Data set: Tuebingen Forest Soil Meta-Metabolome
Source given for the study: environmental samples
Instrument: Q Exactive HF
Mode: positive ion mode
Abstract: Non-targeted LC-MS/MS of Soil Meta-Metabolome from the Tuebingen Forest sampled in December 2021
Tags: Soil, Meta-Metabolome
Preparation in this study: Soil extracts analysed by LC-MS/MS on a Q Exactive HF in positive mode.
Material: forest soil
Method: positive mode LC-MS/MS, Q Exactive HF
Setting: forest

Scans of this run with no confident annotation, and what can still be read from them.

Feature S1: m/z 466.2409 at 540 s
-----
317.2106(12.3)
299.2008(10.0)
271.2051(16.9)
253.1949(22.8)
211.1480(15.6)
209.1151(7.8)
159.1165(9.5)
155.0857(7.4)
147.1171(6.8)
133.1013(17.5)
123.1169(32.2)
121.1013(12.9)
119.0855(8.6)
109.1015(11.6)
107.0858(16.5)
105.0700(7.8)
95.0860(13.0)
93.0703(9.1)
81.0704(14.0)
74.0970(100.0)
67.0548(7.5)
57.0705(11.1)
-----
Small ions: 155.0857 C12H11+, 123.1169 C9H15+, 119.0855 C9H11+, 109.1015 C8H13+, 107.0858 C8H11+, 105.0700 C8H9+, 95.0860 C7H11+, 93.0703 C7H9+, 81.0704 C6H9+, 74.0970 C4H12N+, 67.0548 C5H7+.

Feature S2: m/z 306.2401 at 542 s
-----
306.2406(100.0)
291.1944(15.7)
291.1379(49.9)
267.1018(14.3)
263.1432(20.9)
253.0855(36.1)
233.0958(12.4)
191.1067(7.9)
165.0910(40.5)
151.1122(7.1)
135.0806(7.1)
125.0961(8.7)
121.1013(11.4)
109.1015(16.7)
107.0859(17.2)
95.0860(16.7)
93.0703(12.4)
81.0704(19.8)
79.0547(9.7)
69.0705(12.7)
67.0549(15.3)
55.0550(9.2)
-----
Small ions: 125.0961 C8H13O+, 109.1015 C8H13+, 95.0860 C7H11+, 93.0703 C7H9+, 81.0704 C6H9+, 79.0547 C6H7+, 69.0705 C5H9+.

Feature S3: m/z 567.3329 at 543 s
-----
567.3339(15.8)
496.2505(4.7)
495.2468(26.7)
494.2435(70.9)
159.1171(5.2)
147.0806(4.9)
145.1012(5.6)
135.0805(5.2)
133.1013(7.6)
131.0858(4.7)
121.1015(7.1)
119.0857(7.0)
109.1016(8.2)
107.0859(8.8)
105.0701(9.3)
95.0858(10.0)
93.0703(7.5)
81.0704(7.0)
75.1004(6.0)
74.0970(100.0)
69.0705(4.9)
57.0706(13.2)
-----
Small ions: 135.0805 C9H11O+, 119.0857 C9H11+, 109.1016 C8H13+, 107.0859 C8H11+, 105.0701 C8H9+, 95.0858 C7H11+, 93.0703 C7H9+, 81.0704 C6H9+, 74.0970 C4H12N+. Tentative formulas, best first: C35H43N4O3+ (84% of fragment height).

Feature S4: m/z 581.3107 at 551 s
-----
429.3195(6.8)
325.1431(13.6) <C20H21O4+>
159.1171(6.5)
157.1008(5.3) <C12H13+>
147.1171(6.0)
145.1013(5.8)
138.0632(5.8)
137.0596(52.8) <C8H9O2+>
135.1166(6.7) <C10H15+>
133.1008(7.4)
131.0855(6.1)
121.1011(8.3)
119.0858(8.9) <C9H11+>
109.1013(10.7) <C8H13+>
107.0856(10.6) <C8H11+>
95.0859(10.9) <C7H11+>
93.0701(8.7) <C7H9+>
89.0601(8.2)
85.0654(6.4) <C5H9O+>
81.0705(10.5) <C6H9+>
74.0970(100.0)
57.0705(15.5) <C4H9+>
-----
Tentative composition C34H45O8+. Estimated probability 0.60.

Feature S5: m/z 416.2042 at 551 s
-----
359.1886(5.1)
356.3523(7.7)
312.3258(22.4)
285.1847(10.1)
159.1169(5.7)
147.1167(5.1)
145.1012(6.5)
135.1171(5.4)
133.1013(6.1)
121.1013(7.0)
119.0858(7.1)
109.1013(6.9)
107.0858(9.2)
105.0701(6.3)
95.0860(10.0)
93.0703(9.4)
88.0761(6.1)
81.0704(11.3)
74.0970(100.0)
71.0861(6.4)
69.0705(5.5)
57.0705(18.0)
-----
Small ions: 135.1171 C10H15+, 119.0858 C9H11+, 109.1013 C8H13+, 107.0858 C8H11+, 105.0701 C8H9+, 95.0860 C7H11+, 93.0703 C7H9+, 88.0761 C4H10NO+, 81.0704 C6H9+, 74.0970 C4H12N+, 71.0861 C5H11+, 69.0705 C5H9+. Tentative formulas, best first: C27H30NOS+ (77% of fragment height).

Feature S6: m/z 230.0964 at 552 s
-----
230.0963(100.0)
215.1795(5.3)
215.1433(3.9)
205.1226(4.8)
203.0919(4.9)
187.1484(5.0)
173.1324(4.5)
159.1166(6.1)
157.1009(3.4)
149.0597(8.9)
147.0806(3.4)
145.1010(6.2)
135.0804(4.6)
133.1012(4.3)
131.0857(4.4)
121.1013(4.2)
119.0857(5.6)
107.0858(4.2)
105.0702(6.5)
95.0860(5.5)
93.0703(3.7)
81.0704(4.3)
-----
Small ions: 135.0804 C9H11O+, 107.0858 C8H11+, 105.0702 C8H9+, 95.0860 C7H11+, 93.0703 C7H9+, 81.0704 C6H9+.

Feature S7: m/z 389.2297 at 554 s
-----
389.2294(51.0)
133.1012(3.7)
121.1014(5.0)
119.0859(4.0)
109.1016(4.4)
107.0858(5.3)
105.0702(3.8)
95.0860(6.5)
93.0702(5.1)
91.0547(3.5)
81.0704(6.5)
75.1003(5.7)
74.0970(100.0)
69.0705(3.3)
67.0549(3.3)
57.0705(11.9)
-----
The ion is C21H34NaO5+. This ion alone may not settle the call. Some main peaks are unassigned, so the spectrum may be mixed.

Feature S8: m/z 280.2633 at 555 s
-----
263.2363(25.0)
245.2259(25.6) <C18H29+ (H2O + NH3 lost)>
147.1166(21.8)
135.1166(18.5) <C10H15+>
133.1011(30.9)
123.1169(28.1) <C9H15+>
121.1012(28.6)
119.0856(23.4) <C9H11+>
109.1014(60.4) <C8H13+>
107.0857(26.7) <C8H11+>
105.0701(16.9) <C8H9+>
97.1015(38.9) <C7H13+>
97.0652(17.8) <C6H9O+>
95.0858(100.0) <C7H11+>
93.0702(29.2) <C7H9+>
83.0860(65.0) <C6H11+>
81.0704(98.6) <C6H9+>
71.0861(30.5) <C5H11+>
69.0705(74.8) <C5H9+>
67.0548(60.4) <C5H7+>
57.0705(46.6) <C4H9+>
55.0549(40.9) <C4H7+>
-----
Tentatively the lipid FA 18:2 amide (C18H33NO, [M+H]+). Estimated probability 0.66.
